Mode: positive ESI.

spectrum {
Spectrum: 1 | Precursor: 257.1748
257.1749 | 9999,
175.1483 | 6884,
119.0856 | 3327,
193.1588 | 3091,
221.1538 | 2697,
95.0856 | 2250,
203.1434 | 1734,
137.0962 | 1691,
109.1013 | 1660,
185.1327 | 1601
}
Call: Tentatively the lipid FA 14:2;O2 (C14H24O4, [M+H]+). It comes off at 8.7 min.
Peaks: 95.0856 C7H11+; 109.1013 C8H13+; 119.0856 C9H11+; 137.0962 C9H13O+; 175.1483 C13H19+ loss of CH6O4; 185.1327 C14H17+ loss of H8O4; 193.1588 C13H21O+ loss of CH2O2 + H2O; 203.1434 C14H19O+ loss of 3 H2O; 221.1538 C14H21O2+ loss of 2 H2O; 257.1749 C14H25O4+ precursor

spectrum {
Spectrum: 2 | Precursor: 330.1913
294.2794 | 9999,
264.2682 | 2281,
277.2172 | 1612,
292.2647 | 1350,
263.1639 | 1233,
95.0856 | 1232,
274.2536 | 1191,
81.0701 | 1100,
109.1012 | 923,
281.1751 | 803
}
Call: Ion formula probably C16H28NO6+. Another ion of the same compound would help confirm this. Some main peaks are unassigned, so the spectrum may be mixed. It comes off at 9.3 min.

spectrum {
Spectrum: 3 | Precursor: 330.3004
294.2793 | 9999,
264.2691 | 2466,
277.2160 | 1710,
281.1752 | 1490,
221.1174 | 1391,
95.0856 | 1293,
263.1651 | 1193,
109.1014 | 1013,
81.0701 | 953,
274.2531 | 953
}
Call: Likely formula C19H39NO3 ([M+H]+, ion C19H40NO3+). It comes off at 9.3 min.
Structure candidates for C19H39NO3 [M+H]+, most likely first: Penaresidin A, CCC(C)C(O)CCCCCCCCCCC1NC(CO)C1O (0.21); CCC(C)CC(O)CCCCCCCCCC1NC(CO)C1O (0.10); Penaresidin B, CC(C)CC(O)CCCCCCCCCCC1NC(CO)C1O (0.06); something else (0.63)
Peaks: 81.0701 C6H9+; 95.0856 C7H11+; 109.1014 C8H13+; 264.2691 C18H34N+ loss of CH6O3; 294.2793 C19H36NO+ loss of 2 H2O

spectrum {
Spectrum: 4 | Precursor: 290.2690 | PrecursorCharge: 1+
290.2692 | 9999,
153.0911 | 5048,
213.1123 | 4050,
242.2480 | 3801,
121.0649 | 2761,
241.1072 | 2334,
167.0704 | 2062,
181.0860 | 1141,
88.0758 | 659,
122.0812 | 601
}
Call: Likely formula C16H36NO3 ([M]+, ion C16H36NO3+). It comes off at 8.6 min.

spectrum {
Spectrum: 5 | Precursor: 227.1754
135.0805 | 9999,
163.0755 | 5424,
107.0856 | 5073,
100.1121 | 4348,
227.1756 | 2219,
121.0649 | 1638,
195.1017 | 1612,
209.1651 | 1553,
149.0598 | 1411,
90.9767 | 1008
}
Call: Likely formula C12H22N2O2 ([M+H]+, ion C12H23N2O2+). It comes off at 9.0 min.
Structure candidates for C12H22N2O2 [M+H]+, most likely first: 1,8-diazacyclotetradecane-2,7-dione, O=C1CCCCC(=O)NCCCCCCN1 (0.13); something else (0.87)
Peaks: 100.1121 C6H14N+; 107.0856 C8H11+; 121.0649 C8H9O+; 135.0805 C9H11O+ loss of C3H12N2O; 209.1651 C12H21N2O+ loss of H2O; 227.1756 C12H23N2O2+ precursor

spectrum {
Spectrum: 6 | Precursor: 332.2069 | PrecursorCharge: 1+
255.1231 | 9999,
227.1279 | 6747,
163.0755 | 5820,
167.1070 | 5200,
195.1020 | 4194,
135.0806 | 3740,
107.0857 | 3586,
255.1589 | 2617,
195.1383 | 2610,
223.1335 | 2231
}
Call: Ion formula probably C16H30NO6+. It comes off at 8.8 min.
Peaks: 107.0857 C8H11+; 135.0806 C9H11O+; 163.0755 C10H11O2+; 167.1070 C10H15O2+; 195.1383 C12H19O2+; 223.1335 C13H19O3+; 227.1279 C12H19O4+; 255.1231 C13H19O5+ loss of C3H11NO; 255.1589 C14H23O4+ loss of C2H7NO2

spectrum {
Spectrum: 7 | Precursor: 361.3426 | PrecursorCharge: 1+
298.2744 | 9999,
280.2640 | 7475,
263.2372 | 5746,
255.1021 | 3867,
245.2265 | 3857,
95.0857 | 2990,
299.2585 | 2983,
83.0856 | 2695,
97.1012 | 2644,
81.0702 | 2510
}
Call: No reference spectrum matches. Ranked ion formulas (unconfirmed): C20H45N2O3+ (score 0.35, explains 64%). Fragments with one fitting formula: 97.1012 C7H13+, 95.0857 C7H11+, 83.0856 C6H11+, 81.0702 C6H9+. It comes off at 9.5 min.

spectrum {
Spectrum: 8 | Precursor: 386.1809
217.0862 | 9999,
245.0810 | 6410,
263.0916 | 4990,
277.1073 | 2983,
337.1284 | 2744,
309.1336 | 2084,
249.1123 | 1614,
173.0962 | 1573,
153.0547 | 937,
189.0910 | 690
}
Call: Likely formula C18H24O8 ([M+NH4]+, ion C18H28NO8+). Some main peaks are unassigned, so the spectrum may be mixed. It comes off at 9.1 min.

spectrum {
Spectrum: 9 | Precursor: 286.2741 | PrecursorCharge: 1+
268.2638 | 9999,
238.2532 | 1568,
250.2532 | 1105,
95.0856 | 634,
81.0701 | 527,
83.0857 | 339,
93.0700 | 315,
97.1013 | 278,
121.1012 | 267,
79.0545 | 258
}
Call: Likely formula C17H35NO2 ([M+H]+, ion C17H36NO2+). Class: Organooxygen compounds. It comes off at 9.4 min.
Peaks: 81.0701 C6H9+; 95.0856 C7H11+; 238.2532 C16H32N+ loss of CH4O2; 250.2532 C17H32N+ loss of 2 H2O; 268.2638 C17H34NO+ loss of H2O

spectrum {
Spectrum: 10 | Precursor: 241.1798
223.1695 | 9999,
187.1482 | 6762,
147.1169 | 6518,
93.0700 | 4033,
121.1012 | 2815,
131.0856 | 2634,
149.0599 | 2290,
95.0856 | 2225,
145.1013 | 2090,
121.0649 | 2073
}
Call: Tentatively the lipid FA 14:2;O (C14H24O3, [M+H]+). It comes off at 9.2 min.
Peaks: 93.0700 C7H9+; 95.0856 C7H11+; 121.0649 C8H9O+; 121.1012 C9H13+; 131.0856 C10H11+; 145.1013 C11H13+ loss of C3H12O3; 147.1169 C11H15+ loss of C3H10O3; 187.1482 C14H19+ loss of 3 H2O; 223.1695 C14H23O2+ loss of H2O

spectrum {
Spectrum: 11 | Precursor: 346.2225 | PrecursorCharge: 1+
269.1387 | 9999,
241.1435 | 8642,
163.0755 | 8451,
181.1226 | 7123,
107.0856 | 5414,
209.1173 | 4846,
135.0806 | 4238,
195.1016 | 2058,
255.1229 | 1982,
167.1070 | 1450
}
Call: Ion formula probably C17H32NO6+. It comes off at 9.6 min.
Peaks: 107.0856 C8H11+; 135.0806 C9H11O+; 163.0755 C10H11O2+; 167.1070 C10H15O2+; 181.1226 C11H17O2+; 241.1435 C13H21O4+; 269.1387 C14H21O5+ loss of C3H11NO

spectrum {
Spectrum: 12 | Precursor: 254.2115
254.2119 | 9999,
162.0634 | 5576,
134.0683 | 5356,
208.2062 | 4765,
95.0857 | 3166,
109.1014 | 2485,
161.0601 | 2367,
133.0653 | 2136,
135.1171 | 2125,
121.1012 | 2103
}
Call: Composition C15H28NO2+; not identified further. It comes off at 8.9 min.
Peaks: 95.0857 C7H11+; 109.1014 C8H13+; 121.1012 C9H13+; 133.0653 C9H9O+; 135.1171 C10H15+; 208.2062 C14H26N+ loss of CH2O2; 254.2119 C15H28NO2+ precursor

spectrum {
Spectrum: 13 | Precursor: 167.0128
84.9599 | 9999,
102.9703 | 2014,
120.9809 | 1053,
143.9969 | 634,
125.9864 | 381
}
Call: Likely inorganic or metal-containing ion. It comes off at 9.1 min.

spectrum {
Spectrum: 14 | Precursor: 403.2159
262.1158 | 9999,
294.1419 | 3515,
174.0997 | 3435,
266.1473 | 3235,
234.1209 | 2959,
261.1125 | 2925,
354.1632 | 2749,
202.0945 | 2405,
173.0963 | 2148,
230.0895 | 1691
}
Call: Composition C19H32NO8+; not identified further. What was isolated is the M+1 isotope of that ion. It comes off at 9.7 min.

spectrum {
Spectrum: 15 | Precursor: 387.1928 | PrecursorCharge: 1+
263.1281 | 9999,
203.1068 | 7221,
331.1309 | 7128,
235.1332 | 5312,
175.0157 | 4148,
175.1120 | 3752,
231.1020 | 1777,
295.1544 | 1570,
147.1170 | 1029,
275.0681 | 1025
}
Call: Ion formula probably C21H27N2O5+. A better scan would help confirm this. It comes off at 9.7 min.
Peaks: 147.1170 C11H15+; 175.1120 C12H15O+; 203.1068 C13H15O2+; 231.1020 C14H15O3+; 235.1332 C14H19O3+; 263.1281 C15H19O4+; 295.1544 C16H23O5+ loss of C5H4N2

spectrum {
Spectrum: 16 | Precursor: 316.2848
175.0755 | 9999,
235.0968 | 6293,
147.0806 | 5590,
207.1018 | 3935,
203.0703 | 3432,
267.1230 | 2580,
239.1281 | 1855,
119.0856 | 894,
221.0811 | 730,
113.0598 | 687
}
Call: Composition C18H38NO3+; not identified further. A better scan would help confirm this. Some main peaks are unassigned, so the spectrum may be mixed. It comes off at 9.5 min.

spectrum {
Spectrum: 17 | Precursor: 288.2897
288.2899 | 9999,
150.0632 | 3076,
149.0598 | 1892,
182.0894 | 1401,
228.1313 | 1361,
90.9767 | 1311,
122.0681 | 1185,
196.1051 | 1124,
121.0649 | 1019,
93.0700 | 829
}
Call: Ion formula probably C17H38NO2+. It comes off at 9.1 min.

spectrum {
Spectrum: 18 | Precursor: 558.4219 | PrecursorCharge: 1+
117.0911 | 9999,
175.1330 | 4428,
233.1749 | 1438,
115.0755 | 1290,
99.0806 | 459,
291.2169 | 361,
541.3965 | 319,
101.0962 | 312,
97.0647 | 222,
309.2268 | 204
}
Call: Tentatively PPG (9), CC(O)COC(C)COC(C)COC(C)COC(C)COC(C)COC(C)COC(C)COC(C)CO (C27H56O10, [M+NH4]+). Class: Organooxygen compounds. It comes off at 8.6 min.
Structure candidates for C27H56O10 [M+NH4]+, most likely first: PPG (9), CC(O)COC(C)COC(C)COC(C)COC(C)COC(C)COC(C)COC(C)COC(C)CO (0.67); something else (0.33)
Peaks: 99.0806 C6H11O+; 115.0755 C6H11O2+; 117.0911 C6H13O2+; 175.1330 C9H19O3+; 233.1749 C12H25O4+

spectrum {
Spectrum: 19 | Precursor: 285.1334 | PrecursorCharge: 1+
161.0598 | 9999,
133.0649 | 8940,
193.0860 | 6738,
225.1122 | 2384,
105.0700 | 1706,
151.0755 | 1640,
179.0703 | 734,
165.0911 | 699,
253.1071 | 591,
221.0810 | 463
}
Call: Likely formula C14H20O6 ([M+H]+, ion C14H21O6+). It comes off at 8.8 min.
Peaks: 105.0700 C8H9+; 133.0649 C9H9O+; 151.0755 C9H11O2+; 165.0911 C10H13O2+; 179.0703 C10H11O3+; 193.0860 C11H13O3+ loss of C3H8O3; 221.0810 C12H13O4+ loss of C2H8O2; 225.1122 C12H17O4+ loss of C2H4O2; 253.1071 C13H17O5+ loss of CH4O

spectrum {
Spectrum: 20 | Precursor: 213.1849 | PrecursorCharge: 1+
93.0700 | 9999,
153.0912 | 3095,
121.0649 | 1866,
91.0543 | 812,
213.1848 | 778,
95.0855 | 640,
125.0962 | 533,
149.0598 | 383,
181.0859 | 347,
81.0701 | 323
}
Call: Likely formula C13H24O2 ([M+H]+, ion C13H25O2+). It comes off at 9.6 min.
Peaks: 91.0543 C7H7+; 93.0700 C7H9+; 95.0855 C7H11+; 125.0962 C8H13O+ loss of C5H12O; 213.1848 C13H25O2+ precursor

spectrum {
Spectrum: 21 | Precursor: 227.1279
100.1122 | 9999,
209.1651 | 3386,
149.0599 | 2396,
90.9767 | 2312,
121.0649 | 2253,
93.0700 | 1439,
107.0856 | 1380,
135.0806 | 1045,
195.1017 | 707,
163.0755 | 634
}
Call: Likely formula C12H18O4 ([M+H]+, ion C12H19O4+). Some main peaks are unassigned, so the spectrum may be mixed. It comes off at 9.2 min.

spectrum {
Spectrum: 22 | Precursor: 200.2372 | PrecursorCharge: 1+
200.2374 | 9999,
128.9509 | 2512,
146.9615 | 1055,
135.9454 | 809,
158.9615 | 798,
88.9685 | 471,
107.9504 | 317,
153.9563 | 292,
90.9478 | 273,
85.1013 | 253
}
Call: Ion formula probably C13H30N+. A better scan would help confirm this. It comes off at 8.9 min.

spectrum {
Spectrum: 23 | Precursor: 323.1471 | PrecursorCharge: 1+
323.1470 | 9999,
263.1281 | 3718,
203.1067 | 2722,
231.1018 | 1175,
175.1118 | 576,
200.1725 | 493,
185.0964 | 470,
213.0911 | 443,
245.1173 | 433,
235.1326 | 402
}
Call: Ion formula probably C15H24NaO6+. Another ion of the same compound would help confirm this. It comes off at 9.7 min.
Peaks: 175.1118 C12H15O+; 185.0964 C13H13O+; 203.1067 C13H15O2+; 213.0911 C14H13O2+; 231.1018 C14H15O3+ loss of CH9NaO3; 235.1326 C14H19O3+ loss of CH5NaO3; 245.1173 C15H17O3+ loss of H7NaO3; 263.1281 C15H19O4+ loss of H5NaO2; 323.1470 C15H24NaO6+ precursor

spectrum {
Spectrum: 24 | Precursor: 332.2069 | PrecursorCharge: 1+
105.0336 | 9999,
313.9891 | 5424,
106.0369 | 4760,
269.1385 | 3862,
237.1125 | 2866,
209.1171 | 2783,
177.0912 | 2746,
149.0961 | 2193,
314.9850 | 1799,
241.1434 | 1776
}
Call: Likely formula C16H26O6 ([M+NH4]+, ion C16H30NO6+). A better scan would help confirm this. It comes off at 9.5 min.
Peaks: 105.0336 C7H5O+; 149.0961 C10H13O+; 177.0912 C11H13O2+; 237.1125 C13H17O4+ loss of C3H13NO2; 241.1434 C13H21O4+ loss of C3H9NO2; 269.1385 C14H21O5+ loss of C2H9NO

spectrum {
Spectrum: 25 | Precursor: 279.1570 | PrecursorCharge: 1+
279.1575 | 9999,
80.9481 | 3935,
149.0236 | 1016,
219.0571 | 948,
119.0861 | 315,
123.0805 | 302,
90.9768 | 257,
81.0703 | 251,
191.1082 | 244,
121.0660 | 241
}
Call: Ion formula probably C14H24NaO4+. A better scan would help confirm this. It comes off at 8.7 min.

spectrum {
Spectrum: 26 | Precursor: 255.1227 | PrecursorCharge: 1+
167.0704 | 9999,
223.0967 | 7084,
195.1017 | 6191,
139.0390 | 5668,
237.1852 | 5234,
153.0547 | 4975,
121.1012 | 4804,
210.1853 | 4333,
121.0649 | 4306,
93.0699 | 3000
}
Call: Likely formula C13H18O5 ([M+H]+, ion C13H19O5+). It comes off at 9.4 min.
Peaks: 93.0699 C7H9+; 121.0649 C8H9O+; 121.1012 C9H13+; 139.0390 C7H7O3+; 153.0547 C8H9O3+; 167.0704 C9H11O3+ loss of C4H8O2; 195.1017 C11H15O3+ loss of C2H4O2; 223.0967 C12H15O4+ loss of CH4O

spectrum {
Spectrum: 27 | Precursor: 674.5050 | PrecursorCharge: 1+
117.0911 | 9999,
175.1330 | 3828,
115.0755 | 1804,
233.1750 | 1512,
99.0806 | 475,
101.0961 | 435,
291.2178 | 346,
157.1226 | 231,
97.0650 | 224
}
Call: [M+NH4]+ of C33H68O12, probably PPG (11), CC(O)COC(C)COC(C)COC(C)COC(C)COC(C)COC(C)COC(C)COC(C)COC(C)COC(C)CO. Class: Organooxygen compounds. It comes off at 9.7 min.
Structure candidates for C33H68O12 [M+NH4]+, most likely first: PPG (11), CC(O)COC(C)COC(C)COC(C)COC(C)COC(C)COC(C)COC(C)COC(C)COC(C)COC(C)CO (0.71); something else (0.29)
Peaks: 99.0806 C6H11O+; 101.0961 C6H13O+; 115.0755 C6H11O2+; 117.0911 C6H13O2+; 175.1330 C9H19O3+; 233.1750 C12H25O4+

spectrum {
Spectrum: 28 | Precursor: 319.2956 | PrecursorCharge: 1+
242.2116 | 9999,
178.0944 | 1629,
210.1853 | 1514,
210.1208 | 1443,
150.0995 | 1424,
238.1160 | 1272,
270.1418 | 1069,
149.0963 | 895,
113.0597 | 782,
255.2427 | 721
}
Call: Ion formula probably C17H39N2O3+. Another ion of the same compound would help confirm this. It comes off at 9.4 min.
Peaks: 113.0597 C6H9O2+; 149.0963 C10H13O+; 242.2116 C14H28NO2+ loss of C3H11NO; 255.2427 C15H31N2O+ loss of C2H8O2

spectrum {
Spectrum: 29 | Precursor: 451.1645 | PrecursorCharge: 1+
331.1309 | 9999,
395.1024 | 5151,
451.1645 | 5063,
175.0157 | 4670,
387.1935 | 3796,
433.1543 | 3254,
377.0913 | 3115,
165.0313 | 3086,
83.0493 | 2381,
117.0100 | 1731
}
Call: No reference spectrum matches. Ranked ion formulas (unconfirmed): C19H33O8P2+ (score 0.79, explains 97%); C24H29NaO5P+ (score 0.09, explains 97%). The first would be C19H32O8P2 as [M+H]+. If C19H33O8P2+: main product ions: 433.1543 C19H31O7P2+, 395.1024 C15H25O8P2+, 377.0913 C15H23O7P2+, 175.0157 C6H8O4P+, 165.0313 C5H10O4P+, 83.0493 C5H7O+. Mass differences fit H2O to 433.1543, C4H8 to 395.1024. It comes off at 9.1 min.

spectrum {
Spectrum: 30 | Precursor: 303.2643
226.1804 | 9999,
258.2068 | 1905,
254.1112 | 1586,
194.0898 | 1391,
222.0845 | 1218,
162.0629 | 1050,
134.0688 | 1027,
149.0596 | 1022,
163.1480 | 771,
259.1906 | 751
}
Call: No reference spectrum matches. Ranked ion formulas (unconfirmed): C16H35N2O3+ (score 0.24, explains 48%). Mass differences fit C2H7N to 258.2068. It comes off at 9.2 min.

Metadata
Source given for the study: environmental samples
Instrument: Q Exactive
Preparation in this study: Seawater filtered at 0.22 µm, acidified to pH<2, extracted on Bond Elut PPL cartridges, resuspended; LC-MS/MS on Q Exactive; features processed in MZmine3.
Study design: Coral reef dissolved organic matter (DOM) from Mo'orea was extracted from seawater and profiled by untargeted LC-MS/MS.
Material: seawater DOM (PPL extract)
Setting: coral reef, Mo'orea
Method: Q Exactive LC-MS/MS, PPL extract
Title: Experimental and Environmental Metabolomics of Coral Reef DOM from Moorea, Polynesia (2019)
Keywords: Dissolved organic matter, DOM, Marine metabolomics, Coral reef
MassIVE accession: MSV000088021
